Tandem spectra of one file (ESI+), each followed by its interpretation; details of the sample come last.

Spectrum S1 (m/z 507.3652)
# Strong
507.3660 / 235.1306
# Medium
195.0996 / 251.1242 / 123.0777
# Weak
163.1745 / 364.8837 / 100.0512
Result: Ion formula probably C28H52NaO6+. Elutes at 7.1 min.
Peak formulas, by exact mass: 507.3660 C28H52NaO6+ (precursor); 235.1306 C12H20NaO3+; 195.0996 C9H16NaO3+; 123.0777 C6H12NaO+

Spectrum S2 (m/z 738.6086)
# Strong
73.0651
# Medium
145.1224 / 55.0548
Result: Ranked ion formulas (unconfirmed): C40H84NO10+, score 0.69. If C40H84NO10+: fragments: 145.1224 C8H17O2+, 73.0651 C4H9O+, 55.0548 C4H7+. Elutes at 7.2 min.

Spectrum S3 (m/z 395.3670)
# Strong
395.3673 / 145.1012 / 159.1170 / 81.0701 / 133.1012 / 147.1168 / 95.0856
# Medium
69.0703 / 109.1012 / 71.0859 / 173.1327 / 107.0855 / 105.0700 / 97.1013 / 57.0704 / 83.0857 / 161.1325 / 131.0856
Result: Likely formula C29H50O2 ([M+H-2H2O]+, ion C29H47+). Elutes at 7.3 min.
Peak formulas, by exact mass: 395.3673 C29H47+ (precursor); 173.1327 C13H17+; 161.1325 C12H17+; 159.1170 C12H15+; 147.1168 C11H15+; 145.1012 C11H13+; 133.1012 C10H13+; 131.0856 C10H11+; 109.1012 C8H13+; 107.0855 C8H11+; 105.0700 C8H9+; 97.1013 C7H13+; 95.0856 C7H11+; 83.0857 C6H11+; 81.0701 C6H9+; 71.0859 C5H11+; 69.0703 C5H9+; 57.0704 C4H9+

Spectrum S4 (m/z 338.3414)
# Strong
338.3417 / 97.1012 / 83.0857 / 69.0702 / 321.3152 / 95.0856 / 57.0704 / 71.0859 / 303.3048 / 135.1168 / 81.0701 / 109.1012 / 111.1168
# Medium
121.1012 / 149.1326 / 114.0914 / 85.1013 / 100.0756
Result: Likely formula C22H43NO ([M+H]+, ion C22H44NO+). Elutes at 7.3 min.
Peak formulas, by exact mass: 338.3417 C22H44NO+ (precursor); 321.3152 C22H41O+; 303.3048 C22H39+; 149.1326 C11H17+; 135.1168 C10H15+; 121.1012 C9H13+; 114.0914 C6H12NO+; 111.1168 C8H15+; 109.1012 C8H13+; 100.0756 C5H10NO+; 97.1012 C7H13+; 95.0856 C7H11+; 85.1013 C6H13+; 83.0857 C6H11+; 81.0701 C6H9+; 71.0859 C5H11+; 69.0702 C5H9+; 57.0704 C4H9+

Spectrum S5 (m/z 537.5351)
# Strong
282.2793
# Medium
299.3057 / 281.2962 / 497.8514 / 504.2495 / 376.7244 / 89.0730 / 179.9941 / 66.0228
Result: Likely N-[2-(hexadecanoylamino)ethyl]hexadecanamide, CCCCCCCCCCCCCCCC(=O)NCCNC(=O)CCCCCCCCCCCCCCC or a close isomer (C34H68N2O2, [M+H]+). Elutes at 9.7 min.
Peak formulas, by exact mass: 299.3057 C18H39N2O+; 282.2793 C18H36NO+; 281.2962 C18H37N2+
Possible structures for C34H68N2O2 [M+H]+ (probability): N-[2-(hexadecanoylamino)ethyl]hexadecanamide, CCCCCCCCCCCCCCCC(=O)NCCNC(=O)CCCCCCCCCCCCCCC (0.71); 2-hexyl-N-[2-(2-hexyldecanoylamino)ethyl]decanamide, CCCCCCCCC(CCCCCC)C(=O)NCCNC(=O)C(CCCCCC)CCCCCCCC (0.04); not listed (0.25)

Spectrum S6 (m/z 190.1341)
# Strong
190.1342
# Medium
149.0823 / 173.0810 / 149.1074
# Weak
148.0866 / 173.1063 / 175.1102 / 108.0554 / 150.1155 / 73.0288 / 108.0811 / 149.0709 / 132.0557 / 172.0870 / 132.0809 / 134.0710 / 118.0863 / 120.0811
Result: Ion formula probably C11H16N3+. Elutes at 10.2 min.
Peak formulas, by exact mass: 190.1342 C11H16N3+ (precursor); 175.1102 C10H13N3+•; 150.1155 C9H14N2+•; 149.1074 C9H13N2+; 148.0866 C8H10N3+; 134.0710 C7H8N3+; 132.0809 C9H10N+; 132.0557 C7H6N3+; 120.0811 C8H10N+; 108.0811 C7H10N+; 108.0554 C5H6N3+

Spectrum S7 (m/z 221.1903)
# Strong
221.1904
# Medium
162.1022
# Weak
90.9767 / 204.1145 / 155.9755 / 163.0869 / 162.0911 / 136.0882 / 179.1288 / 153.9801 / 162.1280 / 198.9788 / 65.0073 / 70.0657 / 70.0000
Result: Low-mass fragments fit 162.1280 C11H16N+. Elutes at 10.2 min.

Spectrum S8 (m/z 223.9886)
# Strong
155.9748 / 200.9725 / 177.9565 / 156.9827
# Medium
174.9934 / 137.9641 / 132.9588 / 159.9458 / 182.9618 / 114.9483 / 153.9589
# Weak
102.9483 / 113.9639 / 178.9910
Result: Likely inorganic or metal-containing ion. Elutes at 10.2 min.

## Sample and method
Organism: Homo sapiens
Acquired on: Q Exactive
Preparation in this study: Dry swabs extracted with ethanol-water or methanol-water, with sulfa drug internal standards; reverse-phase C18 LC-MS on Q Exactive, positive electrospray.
Study design: Swab samples from skin, nasal cavity, saliva and stool of a single patient with a Staphylococcus aureus device infection were profiled by untargeted metabolomics during bacteriophage therapy added to antibiotics. The design follows the patient over time to see whether metabolite profiles change during therapy.
Sample metadata: time: day 11; treatment: bacteriophage therapy with antibiotics; material: skin swab; method: C18 reverse phase, positive ESI, Q Exactive; extract: ethanol-water (1:1); clinical group: Staphylococcus aureus device infection
Data set: Bacteriophage
Keywords: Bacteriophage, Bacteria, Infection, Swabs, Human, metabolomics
